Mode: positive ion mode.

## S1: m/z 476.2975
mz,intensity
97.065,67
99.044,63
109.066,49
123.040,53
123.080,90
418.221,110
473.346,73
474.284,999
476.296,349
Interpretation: Tentative composition C25H43NNaO6+. A better scan would help confirm this. RT = 354 s

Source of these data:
Organism or sample type: Pyrenochaetopsis leptospora
Mass spectrometer: impact HD
Preparation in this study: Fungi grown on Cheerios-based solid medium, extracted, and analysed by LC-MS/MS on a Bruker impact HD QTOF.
Sample metadata: material: fungal culture extract; medium: Cheerios-based medium
Study: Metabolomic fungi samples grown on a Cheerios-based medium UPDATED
